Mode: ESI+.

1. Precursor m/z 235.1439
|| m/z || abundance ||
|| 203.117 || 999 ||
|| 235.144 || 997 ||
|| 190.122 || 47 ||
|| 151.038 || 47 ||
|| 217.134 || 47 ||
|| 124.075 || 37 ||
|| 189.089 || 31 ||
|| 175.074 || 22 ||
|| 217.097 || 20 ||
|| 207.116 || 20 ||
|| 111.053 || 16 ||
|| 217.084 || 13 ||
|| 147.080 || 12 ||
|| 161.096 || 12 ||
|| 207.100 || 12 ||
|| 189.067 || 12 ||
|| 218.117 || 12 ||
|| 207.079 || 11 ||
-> Best ion formula, uncertain: C13H19N2O2+. Eluted at 185 s.
Peaks: 190.122 = C12H16NO+ (CH3NO lost); 203.117 = C12H15N2O+ (CH4O lost); 235.144 = precursor

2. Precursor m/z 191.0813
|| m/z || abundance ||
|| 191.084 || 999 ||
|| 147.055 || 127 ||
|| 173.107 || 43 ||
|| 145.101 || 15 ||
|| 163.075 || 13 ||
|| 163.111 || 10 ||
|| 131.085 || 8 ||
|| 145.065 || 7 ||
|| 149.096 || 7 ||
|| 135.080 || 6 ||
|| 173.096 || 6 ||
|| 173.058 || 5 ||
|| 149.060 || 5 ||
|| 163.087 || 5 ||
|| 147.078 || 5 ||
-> Unknown. Eluted at 188 s.

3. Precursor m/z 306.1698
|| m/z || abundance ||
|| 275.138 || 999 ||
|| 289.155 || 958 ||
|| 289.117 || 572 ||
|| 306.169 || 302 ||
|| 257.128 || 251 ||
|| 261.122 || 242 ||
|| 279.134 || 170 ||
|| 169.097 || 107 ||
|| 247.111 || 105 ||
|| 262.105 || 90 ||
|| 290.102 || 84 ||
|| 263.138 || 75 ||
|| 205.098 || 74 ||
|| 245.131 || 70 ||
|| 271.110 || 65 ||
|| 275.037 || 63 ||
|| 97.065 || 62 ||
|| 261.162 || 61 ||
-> Ion formula C17H24NO4+; adduct and structure open. This scan alone may not settle the call. Some main peaks are unassigned, so the spectrum may be mixed. Eluted at 189 s.

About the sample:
Source given for the study: environmental samples
Instrument: LTQ Orbitrap Elite
Extract: PPL solid-phase extraction
Latitude and longitude as deposited: 32.87 N, 117.26 W
Method: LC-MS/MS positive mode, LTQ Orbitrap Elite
Setting: pier ocean water
Material: seawater or river water
Dataset: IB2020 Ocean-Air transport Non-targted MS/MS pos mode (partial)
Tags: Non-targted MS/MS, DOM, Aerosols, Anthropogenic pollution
